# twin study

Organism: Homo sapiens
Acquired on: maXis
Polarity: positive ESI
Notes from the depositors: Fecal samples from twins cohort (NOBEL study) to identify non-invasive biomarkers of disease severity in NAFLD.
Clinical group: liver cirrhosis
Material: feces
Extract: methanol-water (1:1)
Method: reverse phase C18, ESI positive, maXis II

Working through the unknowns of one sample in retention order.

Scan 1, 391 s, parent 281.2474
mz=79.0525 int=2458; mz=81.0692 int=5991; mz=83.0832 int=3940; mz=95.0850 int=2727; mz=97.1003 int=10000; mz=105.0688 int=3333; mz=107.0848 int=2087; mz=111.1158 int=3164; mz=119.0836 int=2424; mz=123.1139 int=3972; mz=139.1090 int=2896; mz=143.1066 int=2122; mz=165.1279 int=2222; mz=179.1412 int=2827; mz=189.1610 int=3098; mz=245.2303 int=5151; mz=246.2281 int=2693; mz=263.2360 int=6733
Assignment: The ion is C18H33O2+.

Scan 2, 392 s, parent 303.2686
mz=79.0543 int=1736 C6H7+; mz=81.0320 int=10000 C5H5O+; mz=81.0706 int=2615; mz=83.0848 int=1555 C6H11+; mz=91.0535 int=1387 C7H7+; mz=95.0476 int=2498 C6H7O+; mz=95.0838 int=3301; mz=97.1019 int=2646; mz=105.0695 int=1143 C8H9+; mz=107.0886 int=1587; mz=109.1027 int=1936; mz=119.0819 int=1863; mz=121.0987 int=1863; mz=131.0844 int=1545 C10H11+; mz=133.1018 int=1566; mz=145.0987 int=984; mz=147.1171 int=1206; mz=303.2642 int=2520 precursor
Assignment: The ion is C21H35O+. This scan alone may not settle the call. Confidence 0.96.

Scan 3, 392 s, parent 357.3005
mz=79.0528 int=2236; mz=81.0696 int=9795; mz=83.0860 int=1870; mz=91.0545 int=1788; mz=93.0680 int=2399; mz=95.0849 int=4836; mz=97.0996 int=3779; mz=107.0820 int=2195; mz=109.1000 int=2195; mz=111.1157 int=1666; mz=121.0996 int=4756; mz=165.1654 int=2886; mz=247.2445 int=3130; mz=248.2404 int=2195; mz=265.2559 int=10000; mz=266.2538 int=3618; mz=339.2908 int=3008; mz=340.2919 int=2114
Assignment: The ion is C21H41O4+.

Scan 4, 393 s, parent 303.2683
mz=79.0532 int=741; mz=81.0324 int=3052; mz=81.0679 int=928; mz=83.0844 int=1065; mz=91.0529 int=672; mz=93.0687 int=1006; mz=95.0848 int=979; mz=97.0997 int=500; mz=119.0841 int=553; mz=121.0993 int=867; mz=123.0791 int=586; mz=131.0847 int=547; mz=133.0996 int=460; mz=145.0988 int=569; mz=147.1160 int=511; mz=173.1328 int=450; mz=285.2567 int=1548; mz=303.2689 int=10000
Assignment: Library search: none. Candidate ion formulas, none certain: C21H35O+ 0.95. Under C21H35O+: peaks explained: 285.2567 C21H33+, 147.1160 C11H15+, 133.0996 C10H13+, 131.0847 C10H11+, 123.0791 C8H11O+, 119.0841 C9H11+, 97.0997 C7H13+, 95.0848 C7H11+, 93.0687 C7H9+, 91.0529 C7H7+, 83.0844 C6H11+, 81.0324 C5H5O+, 79.0532 C6H7+. Mass differences fit H2O to 285.2567.

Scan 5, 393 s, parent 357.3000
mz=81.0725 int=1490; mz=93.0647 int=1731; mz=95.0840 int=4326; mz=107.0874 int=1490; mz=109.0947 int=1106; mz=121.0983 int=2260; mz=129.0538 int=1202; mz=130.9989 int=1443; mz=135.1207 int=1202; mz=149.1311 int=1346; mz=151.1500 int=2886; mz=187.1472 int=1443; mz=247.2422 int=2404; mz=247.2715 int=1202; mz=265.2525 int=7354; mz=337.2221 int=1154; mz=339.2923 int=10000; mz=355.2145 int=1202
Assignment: The ion is C21H41O4+.

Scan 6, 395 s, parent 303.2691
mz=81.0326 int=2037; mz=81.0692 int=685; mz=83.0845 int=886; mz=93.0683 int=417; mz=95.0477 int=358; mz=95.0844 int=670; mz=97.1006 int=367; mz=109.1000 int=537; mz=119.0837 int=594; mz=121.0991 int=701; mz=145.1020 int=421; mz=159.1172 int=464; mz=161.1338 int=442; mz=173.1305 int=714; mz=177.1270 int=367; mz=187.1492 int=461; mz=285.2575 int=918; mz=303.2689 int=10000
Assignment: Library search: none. Candidate ion formulas, none certain: C21H35O+ 0.92. Under C21H35O+: fragment formulas: 285.2575 C21H33+, 177.1270 C12H17O+, 173.1305 C13H17+, 109.1000 C8H13+, 97.1006 C7H13+, 95.0844 C7H11+, 95.0477 C6H7O+, 93.0683 C7H9+, 83.0845 C6H11+, 81.0692 C6H9+, 81.0326 C5H5O+. Mass differences fit H2O to 285.2575.

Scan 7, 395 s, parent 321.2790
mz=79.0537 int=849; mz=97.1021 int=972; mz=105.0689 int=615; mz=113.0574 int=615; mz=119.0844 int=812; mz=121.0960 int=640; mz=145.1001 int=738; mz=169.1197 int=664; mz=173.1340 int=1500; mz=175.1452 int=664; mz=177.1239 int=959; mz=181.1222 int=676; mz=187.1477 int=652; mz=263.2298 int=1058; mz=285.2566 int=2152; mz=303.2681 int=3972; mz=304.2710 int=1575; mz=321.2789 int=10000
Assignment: The ion is C21H37O2+. This scan alone may not settle the call.

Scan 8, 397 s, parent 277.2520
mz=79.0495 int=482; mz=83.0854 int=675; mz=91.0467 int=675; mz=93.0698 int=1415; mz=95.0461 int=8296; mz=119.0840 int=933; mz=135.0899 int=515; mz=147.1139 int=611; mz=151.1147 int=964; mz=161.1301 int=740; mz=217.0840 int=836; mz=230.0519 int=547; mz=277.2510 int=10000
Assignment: The ion is C19H33O+. This scan alone may not settle the call.

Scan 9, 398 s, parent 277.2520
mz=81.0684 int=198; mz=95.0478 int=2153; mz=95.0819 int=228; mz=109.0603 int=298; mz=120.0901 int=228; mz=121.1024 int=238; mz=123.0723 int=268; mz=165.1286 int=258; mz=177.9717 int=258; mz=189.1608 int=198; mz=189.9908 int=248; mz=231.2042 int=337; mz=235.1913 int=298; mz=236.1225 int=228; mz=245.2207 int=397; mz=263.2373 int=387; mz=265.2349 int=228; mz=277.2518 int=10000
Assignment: Tentative composition C19H33O+.

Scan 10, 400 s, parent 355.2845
mz=75.0251 int=939; mz=83.0835 int=1074; mz=84.0893 int=906; mz=95.0481 int=6074 C6H7O+; mz=95.0833 int=1141; mz=96.0882 int=772; mz=107.0828 int=1477; mz=109.1094 int=1477; mz=113.0592 int=4966 C6H9O2+; mz=114.0648 int=1477; mz=176.0880 int=939; mz=181.1604 int=806; mz=245.1160 int=1410; mz=277.2519 int=10000 C19H33O+ loss of C2H6O3; mz=278.2455 int=939; mz=295.2628 int=9966 C19H35O2+ loss of C2H4O2; mz=296.2664 int=5200; mz=297.2650 int=872
Assignment: Tentative composition C21H39O4+. This scan alone may not settle the call. Confidence 0.71.

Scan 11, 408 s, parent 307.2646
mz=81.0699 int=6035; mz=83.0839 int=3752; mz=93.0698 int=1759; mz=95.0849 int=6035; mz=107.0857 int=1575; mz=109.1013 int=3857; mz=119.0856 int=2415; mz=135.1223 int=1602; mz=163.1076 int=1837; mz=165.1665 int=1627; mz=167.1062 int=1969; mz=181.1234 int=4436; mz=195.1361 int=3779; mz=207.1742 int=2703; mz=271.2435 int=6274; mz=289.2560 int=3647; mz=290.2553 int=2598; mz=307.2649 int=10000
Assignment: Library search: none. No formula scored well. Mass differences fit 2 H2O to 271.2435. Small ions: 119.0856 C9H11+, 109.1013 C8H13+, 107.0857 C8H11+, 95.0849 C7H11+, 93.0698 C7H9+, 81.0699 C6H9+.

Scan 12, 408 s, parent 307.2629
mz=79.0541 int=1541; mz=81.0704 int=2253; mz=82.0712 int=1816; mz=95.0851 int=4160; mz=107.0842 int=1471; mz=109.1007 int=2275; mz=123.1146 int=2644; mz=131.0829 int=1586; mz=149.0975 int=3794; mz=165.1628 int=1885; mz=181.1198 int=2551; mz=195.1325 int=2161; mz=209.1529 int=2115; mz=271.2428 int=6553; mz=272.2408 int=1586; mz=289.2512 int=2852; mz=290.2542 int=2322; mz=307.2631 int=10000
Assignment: The ion is C20H35O2+.

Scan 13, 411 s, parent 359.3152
mz=81.0695 int=3228 C6H9+; mz=83.0836 int=3867; mz=84.0869 int=901; mz=95.0842 int=10000 C7H11+; mz=96.0876 int=1250; mz=97.0978 int=1541; mz=103.0340 int=901; mz=109.1000 int=3577 C8H13+; mz=111.1162 int=2617 C8H15+; mz=123.1202 int=3372; mz=133.1005 int=640 C10H13+; mz=137.1355 int=1221; mz=151.1442 int=1133; mz=228.1492 int=959; mz=238.0349 int=872; mz=263.2695 int=1250; mz=281.3033 int=785; mz=282.2853 int=959
Assignment: The ion is C21H43O4+. This scan alone may not settle the call. Confidence 0.96.

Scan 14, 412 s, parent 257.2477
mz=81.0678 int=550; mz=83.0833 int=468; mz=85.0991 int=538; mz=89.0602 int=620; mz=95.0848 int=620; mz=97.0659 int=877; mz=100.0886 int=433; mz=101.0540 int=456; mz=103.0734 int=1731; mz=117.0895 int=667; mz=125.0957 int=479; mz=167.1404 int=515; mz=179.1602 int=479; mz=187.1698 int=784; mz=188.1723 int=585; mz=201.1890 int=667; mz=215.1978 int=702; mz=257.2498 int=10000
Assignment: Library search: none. No formula scored well. Small ions: 89.0602 C4H9O2+.

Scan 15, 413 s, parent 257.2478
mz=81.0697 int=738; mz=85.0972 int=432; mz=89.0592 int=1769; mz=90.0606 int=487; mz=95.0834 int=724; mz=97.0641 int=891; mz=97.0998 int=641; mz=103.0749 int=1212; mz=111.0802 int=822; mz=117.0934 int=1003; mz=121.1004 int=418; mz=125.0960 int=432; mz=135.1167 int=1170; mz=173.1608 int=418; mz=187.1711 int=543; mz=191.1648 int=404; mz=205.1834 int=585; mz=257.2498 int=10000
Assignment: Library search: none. Candidate ion formulas, none certain: C16H33O2+ 0.54. The first would be C16H32O2 as [M+H]+. Under C16H33O2+: fragment formulas: 135.1167 C10H15+, 125.0960 C8H13O+, 121.1004 C9H13+, 111.0802 C7H11O+, 103.0749 C5H11O2+, 97.0998 C7H13+, 97.0641 C6H9O+, 81.0697 C6H9+.

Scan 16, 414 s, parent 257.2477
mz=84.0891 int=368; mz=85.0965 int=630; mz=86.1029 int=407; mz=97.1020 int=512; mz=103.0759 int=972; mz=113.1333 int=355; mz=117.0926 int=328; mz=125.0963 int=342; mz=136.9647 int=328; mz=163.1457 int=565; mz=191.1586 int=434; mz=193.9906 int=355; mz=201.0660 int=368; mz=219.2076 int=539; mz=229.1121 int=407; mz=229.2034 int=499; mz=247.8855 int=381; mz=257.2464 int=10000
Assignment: Tentative composition C16H33O2+.

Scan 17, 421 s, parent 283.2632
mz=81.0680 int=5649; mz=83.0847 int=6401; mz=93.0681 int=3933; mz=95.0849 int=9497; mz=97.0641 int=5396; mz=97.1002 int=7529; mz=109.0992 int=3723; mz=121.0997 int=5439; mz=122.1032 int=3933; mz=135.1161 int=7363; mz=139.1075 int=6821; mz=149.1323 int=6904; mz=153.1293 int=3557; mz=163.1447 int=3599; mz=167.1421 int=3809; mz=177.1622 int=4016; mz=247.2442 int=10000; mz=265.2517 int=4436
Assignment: The ion is C18H35O2+. This scan alone may not settle the call.

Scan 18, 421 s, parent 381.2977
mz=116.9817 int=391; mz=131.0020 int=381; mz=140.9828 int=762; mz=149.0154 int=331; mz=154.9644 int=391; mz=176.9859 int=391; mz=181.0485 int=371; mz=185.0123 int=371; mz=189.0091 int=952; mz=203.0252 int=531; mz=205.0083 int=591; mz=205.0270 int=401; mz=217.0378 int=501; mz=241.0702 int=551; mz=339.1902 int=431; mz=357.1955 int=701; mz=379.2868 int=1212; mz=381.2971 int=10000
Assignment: Tentative composition C21H42NaO4+. This scan alone may not settle the call.

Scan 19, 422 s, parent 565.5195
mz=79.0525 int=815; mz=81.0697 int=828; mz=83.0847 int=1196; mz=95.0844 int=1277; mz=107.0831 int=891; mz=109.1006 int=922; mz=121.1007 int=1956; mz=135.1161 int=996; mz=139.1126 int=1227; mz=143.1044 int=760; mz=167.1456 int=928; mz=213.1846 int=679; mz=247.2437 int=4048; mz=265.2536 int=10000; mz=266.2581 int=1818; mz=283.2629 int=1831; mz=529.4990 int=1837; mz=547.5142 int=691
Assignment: The ion is C36H69O4+. This scan alone may not settle the call.

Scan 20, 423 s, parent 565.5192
mz=83.0839 int=1748; mz=95.0855 int=2898 C7H11+; mz=97.0993 int=1442; mz=109.1031 int=1549; mz=121.1006 int=2271 C9H13+; mz=123.1146 int=1656; mz=125.0959 int=2117 C8H13O+; mz=129.0894 int=1794 C7H13O2+; mz=135.1159 int=2883 C10H15+; mz=149.1320 int=2408 C11H17+; mz=167.1427 int=1993 C11H19O+; mz=199.1685 int=1718 C12H23O2+; mz=247.2421 int=5918 C18H31+; mz=265.2543 int=10000; mz=266.2542 int=2239; mz=283.2678 int=1979; mz=529.4978 int=1672 C36H65O2+ loss of 2 H2O; mz=547.5068 int=2224 C36H67O3+ loss of H2O
Assignment: The ion is C36H69O4+. Confidence 1.00.

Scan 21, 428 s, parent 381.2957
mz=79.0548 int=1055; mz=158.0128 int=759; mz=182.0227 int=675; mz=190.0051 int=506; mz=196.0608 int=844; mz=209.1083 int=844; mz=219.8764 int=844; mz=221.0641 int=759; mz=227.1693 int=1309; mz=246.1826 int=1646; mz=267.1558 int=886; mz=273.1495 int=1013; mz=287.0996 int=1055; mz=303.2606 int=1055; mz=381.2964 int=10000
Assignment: Tentative composition C21H42NaO4+. Another ion of the same compound would help confirm this.

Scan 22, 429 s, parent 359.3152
mz=81.0672 int=1294; mz=83.0831 int=1493; mz=85.0997 int=741 C6H13+; mz=97.1001 int=995 C7H13+; mz=109.0979 int=1305; mz=152.1516 int=564; mz=193.2025 int=509; mz=249.2572 int=1118 C18H33+; mz=250.2586 int=564; mz=267.2665 int=6548 C18H35O+ loss of C3H8O3; mz=268.2706 int=2456; mz=285.2763 int=1250 C18H37O2+ loss of C3H6O2; mz=341.3038 int=10000 C21H41O3+ loss of H2O; mz=342.3081 int=3816; mz=343.3101 int=531; mz=357.2835 int=542
Assignment: A weak lead: MG 18:0, C21H42O4, [M+H]+. This scan alone may not settle the call. Confidence 0.54.

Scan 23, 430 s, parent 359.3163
mz=81.0687 int=1857 C6H9+; mz=83.0875 int=928; mz=85.0980 int=1273; mz=98.1022 int=875; mz=109.0993 int=1910; mz=112.1222 int=743; mz=114.1329 int=1300; mz=167.1848 int=769; mz=171.1321 int=928; mz=179.1704 int=902; mz=245.2329 int=822; mz=267.2670 int=9814 C18H35O+ loss of C3H8O3; mz=268.2672 int=1512; mz=286.2780 int=1592; mz=303.2874 int=1830 C18H39O3+ loss of C3H4O; mz=341.3051 int=10000 C21H41O3+ loss of H2O; mz=342.3104 int=5171; mz=357.1812 int=981
Assignment: The ion is C21H43O4+. This scan alone may not settle the call. Confidence 0.90.

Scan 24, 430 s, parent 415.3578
mz=95.0828 int=475; mz=111.1155 int=614 C8H15+; mz=116.0548 int=475; mz=123.0794 int=732 C8H11O+; mz=151.0747 int=10000 C9H11O2+; mz=152.0766 int=891; mz=153.0817 int=1465; mz=153.1620 int=416 C11H21+; mz=161.0616 int=693; mz=176.0796 int=1624; mz=191.1046 int=3208 C12H15O2+; mz=205.1245 int=732; mz=312.9794 int=515; mz=346.7867 int=475; mz=355.7969 int=416
Assignment: Tentative composition C28H47O2+. This scan alone may not settle the call. Confidence 0.81.
Candidates for C28H46O2 [M+H]+, with the chance of each: dehydro-gamma-tocopherol, Cc1c(O)cc2c(c1C)OC(C)(CCCC(C)CCCC(C)CCCC(C)C)C=C2 0.10 | CC(=CCCC1(C)CCc2cc(O)c(C)c(C)c2O1)CCCC(C)CCCC(C)C 0.06 | CC(C)=CCCC(C)CCCC(C)CCCC1(C)CCc2cc(O)c(C)c(C)c2O1 0.06 | CC(=CCCC(C)CCCC1(C)CCc2c(C)c(O)cc(C)c2O1)CCCC(C)C 0.04 | CC(=CCCC(C)CCCC1(C)CCc2cc(O)c(C)c(C)c2O1)CCCC(C)C 0.04 | not listed 0.70

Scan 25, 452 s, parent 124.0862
mz=80.0495 int=470 C5H6N+ loss of CH4N2; mz=107.0606 int=520 C6H7N2+ loss of NH3; mz=124.0857 int=10000 precursor
Assignment: C6H10N3+; most likely C6H9N3 as [M+H]+. No structure assigned. This scan alone may not settle the call. Confidence 0.78.
Candidates for C6H9N3 [M+H]+, with the chance of each: 2,5-dimethylpyrimidin-4-amine, Cc1ncc(C)c(N)n1 0.26 | 2-amino-4,6-dimethylpyrimidine, Cc1cc(C)nc(N)n1 0.10 | 3,3'-Iminobispropanenitrile, N#CCCNCCC#N 0.03 | not listed 0.61
